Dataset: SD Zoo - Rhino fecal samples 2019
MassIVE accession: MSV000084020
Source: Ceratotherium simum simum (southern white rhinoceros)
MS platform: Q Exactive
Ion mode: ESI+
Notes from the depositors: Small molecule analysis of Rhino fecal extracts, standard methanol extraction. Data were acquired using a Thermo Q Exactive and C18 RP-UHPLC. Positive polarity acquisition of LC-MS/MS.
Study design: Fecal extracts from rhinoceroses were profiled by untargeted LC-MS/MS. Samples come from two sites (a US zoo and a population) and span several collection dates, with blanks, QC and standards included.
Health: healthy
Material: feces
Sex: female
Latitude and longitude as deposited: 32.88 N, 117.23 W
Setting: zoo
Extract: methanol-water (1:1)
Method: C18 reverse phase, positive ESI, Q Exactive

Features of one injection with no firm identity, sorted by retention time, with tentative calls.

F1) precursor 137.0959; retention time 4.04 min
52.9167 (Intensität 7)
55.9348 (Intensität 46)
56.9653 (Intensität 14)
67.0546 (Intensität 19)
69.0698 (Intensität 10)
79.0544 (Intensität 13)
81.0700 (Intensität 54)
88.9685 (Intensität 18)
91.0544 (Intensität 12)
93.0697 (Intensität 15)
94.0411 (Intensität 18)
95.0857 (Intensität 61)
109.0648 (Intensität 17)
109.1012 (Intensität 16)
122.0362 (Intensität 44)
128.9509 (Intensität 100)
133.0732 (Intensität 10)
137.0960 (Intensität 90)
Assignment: The ion is C9H13O+.
Peak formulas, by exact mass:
- 137.0960: precursor
- 109.1012: C8H13+ (CO lost)
- 109.0648: C7H9O+ (C2H4 lost)
- 95.0857: C7H11+ (C2H2O lost)
- 94.0411: C6H6O+•
- 93.0697: C7H9+ (C2H4O lost)
- 91.0544: C7H7+ (C2H6O lost)
- 81.0700: C6H9+ (C3H4O lost)
- 79.0544: C6H7+ (C3H6O lost)
- 69.0698: C5H9+ (C4H4O lost)
- 67.0546: C5H7+ (C4H6O lost)

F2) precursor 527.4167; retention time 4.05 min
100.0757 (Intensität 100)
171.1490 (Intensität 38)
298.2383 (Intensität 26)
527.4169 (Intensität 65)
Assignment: Tentative composition C28H55N4O5+. Another ion of the same compound would help confirm this.
Peak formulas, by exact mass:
- 527.4169: precursor
- 298.2383: C17H32NO3+
- 171.1490: C9H19N2O+
- 100.0757: C5H10NO+

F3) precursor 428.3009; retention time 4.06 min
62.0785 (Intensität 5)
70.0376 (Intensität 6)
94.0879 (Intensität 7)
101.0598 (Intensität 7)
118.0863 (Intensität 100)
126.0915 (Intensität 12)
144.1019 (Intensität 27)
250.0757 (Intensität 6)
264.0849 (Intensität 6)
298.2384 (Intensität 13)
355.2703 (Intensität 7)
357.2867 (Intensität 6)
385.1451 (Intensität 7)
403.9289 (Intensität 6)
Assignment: Tentative composition C23H42NO6+. This scan alone may not settle the call.
Peak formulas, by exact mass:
- 298.2384: C17H32NO3+ (C6H10O3 lost)
- 144.1019: C7H14NO2+
- 126.0915: C7H12NO+
- 118.0863: C5H12NO2+
- 101.0598: C5H9O2+

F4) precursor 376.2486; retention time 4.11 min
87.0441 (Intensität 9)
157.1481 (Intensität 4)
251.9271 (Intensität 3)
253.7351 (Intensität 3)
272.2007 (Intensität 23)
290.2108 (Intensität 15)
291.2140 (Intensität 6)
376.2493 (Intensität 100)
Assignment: Tentative composition C22H34NO4+.
Peak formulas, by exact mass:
- 376.2493: precursor
- 290.2108: C18H28NO2+ (C4H6O2 lost)
- 272.2007: C18H26NO+ (C4H8O3 lost)
- 87.0441: C4H7O2+

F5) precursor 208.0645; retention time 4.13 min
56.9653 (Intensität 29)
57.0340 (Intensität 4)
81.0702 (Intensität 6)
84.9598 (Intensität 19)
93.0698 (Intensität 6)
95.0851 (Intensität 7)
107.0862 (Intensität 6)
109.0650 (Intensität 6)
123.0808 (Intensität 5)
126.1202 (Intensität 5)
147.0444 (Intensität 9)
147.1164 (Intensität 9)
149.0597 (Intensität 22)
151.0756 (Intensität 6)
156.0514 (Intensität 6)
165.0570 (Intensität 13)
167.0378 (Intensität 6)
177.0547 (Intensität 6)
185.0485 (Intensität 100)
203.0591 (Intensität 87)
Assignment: Reads as calcium adduct ion (CaC9H14NO2+).

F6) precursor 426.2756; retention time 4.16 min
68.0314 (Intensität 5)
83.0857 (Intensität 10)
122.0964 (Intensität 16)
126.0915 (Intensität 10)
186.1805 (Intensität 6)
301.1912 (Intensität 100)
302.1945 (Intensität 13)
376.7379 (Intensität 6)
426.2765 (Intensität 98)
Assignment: Tentative composition C25H36N3O3+.
Peak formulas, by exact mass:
- 426.2765: precursor
- 301.1912: C18H25N2O2+ (C7H11NO lost)
- 126.0915: C7H12NO+
- 122.0964: C8H12N+
- 83.0857: C6H11+

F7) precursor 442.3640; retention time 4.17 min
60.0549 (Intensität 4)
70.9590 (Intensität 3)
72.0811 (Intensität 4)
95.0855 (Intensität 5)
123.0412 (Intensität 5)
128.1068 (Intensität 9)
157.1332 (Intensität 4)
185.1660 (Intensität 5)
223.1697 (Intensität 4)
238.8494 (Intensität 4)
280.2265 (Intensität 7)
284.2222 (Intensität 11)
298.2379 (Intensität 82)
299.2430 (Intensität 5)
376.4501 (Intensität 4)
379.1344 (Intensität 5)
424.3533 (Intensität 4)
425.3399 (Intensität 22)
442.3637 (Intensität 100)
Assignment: C24H48N3O4+; most likely C24H47N3O4 as [M+H]+. No structure assigned.
Peak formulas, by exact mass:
- 442.3637: precursor
- 424.3533: C24H46N3O3+ (H2O lost)
- 298.2379: C17H32NO3+ (C7H16N2O lost)
- 284.2222: C16H30NO3+ (C8H18N2O lost)
- 280.2265: C17H30NO2+ (C7H18N2O2 lost)
- 223.1697: C14H23O2+
- 185.1660: C10H21N2O+
- 157.1332: C8H17N2O+
- 128.1068: C7H14NO+
- 95.0855: C7H11+
- 72.0811: C4H10N+

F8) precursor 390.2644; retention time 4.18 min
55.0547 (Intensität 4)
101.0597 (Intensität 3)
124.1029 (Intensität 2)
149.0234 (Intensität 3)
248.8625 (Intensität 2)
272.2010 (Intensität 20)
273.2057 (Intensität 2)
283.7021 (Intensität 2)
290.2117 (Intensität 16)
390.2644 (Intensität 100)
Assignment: The ion is C23H36NO4+. This scan alone may not settle the call.
Peak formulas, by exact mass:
- 390.2644: precursor
- 290.2117: C18H28NO2+ (C5H8O2 lost)
- 272.2010: C18H26NO+ (C5H10O3 lost)
- 149.0234: C8H5O3+
- 101.0597: C5H9O2+
- 55.0547: C4H7+

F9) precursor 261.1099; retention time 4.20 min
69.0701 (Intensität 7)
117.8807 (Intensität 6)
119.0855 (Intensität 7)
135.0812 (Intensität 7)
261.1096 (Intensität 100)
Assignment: Tentative composition C13H18NaO4+. Another ion of the same compound would help confirm this.
Peak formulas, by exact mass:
- 261.1096: precursor
- 135.0812: C9H11O+ (C4H7NaO3 lost)
- 119.0855: C9H11+ (C4H7NaO4 lost)
- 69.0701: C5H9+ (C8H9NaO4 lost)

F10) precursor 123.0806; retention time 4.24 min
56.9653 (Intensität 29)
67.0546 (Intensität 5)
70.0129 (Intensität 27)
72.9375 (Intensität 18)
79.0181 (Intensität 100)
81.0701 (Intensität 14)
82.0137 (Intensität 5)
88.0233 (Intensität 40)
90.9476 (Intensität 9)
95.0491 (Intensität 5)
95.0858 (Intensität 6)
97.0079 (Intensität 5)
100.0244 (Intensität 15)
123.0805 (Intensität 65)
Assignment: C8H11O+; most likely C8H10O as [M+H]+. No structure assigned.

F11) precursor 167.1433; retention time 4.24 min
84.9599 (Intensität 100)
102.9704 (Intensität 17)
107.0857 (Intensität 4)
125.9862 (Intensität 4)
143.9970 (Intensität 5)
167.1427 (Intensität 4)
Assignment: The ion is C11H19O+. Some main peaks are unassigned, so the spectrum may be mixed.

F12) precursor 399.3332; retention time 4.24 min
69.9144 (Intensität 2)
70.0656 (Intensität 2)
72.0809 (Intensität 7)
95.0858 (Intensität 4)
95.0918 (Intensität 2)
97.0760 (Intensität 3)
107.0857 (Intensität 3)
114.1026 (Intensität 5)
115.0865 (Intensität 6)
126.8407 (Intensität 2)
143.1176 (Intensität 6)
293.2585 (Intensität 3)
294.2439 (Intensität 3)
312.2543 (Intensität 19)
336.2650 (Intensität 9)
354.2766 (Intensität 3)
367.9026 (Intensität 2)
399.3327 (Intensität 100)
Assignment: C21H43N4O3+; most likely C21H42N4O3 as [M+H]+. No structure assigned.
Peak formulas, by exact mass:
- 399.3327: precursor
- 336.2650: C19H34N3O2+ (C2H9NO lost)
- 312.2543: C18H34NO3+ (C3H9N3 lost)
- 294.2439: C18H32NO2+ (C3H11N3O lost)
- 293.2585: C18H33N2O+ (C3H10N2O2 lost)
- 143.1176: C7H15N2O+
- 115.0865: C5H11N2O+
- 114.1026: C5H12N3+
- 107.0857: C8H11+
- 97.0760: C5H9N2+
- 95.0858: C7H11+
- 72.0809: C4H10N+
- 70.0656: C4H8N+

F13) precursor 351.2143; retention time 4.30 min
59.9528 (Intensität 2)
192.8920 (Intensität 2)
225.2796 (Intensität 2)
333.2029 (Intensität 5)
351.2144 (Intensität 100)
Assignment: Tentative composition C18H32NaO5+. This scan alone may not settle the call.

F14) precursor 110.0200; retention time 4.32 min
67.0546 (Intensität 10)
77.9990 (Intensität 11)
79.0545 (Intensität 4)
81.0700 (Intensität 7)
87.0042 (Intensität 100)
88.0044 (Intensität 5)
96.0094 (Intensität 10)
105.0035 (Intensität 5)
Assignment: Unassigned.

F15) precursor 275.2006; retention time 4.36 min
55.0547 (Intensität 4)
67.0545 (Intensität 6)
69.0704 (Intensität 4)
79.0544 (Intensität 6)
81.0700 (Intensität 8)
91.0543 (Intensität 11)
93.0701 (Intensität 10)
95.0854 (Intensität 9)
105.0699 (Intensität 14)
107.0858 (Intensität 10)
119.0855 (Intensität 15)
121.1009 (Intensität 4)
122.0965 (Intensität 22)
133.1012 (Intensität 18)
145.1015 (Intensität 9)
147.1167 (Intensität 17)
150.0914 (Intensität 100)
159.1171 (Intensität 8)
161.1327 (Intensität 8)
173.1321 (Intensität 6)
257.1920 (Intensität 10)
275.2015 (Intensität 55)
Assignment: The ion is C18H27O2+.
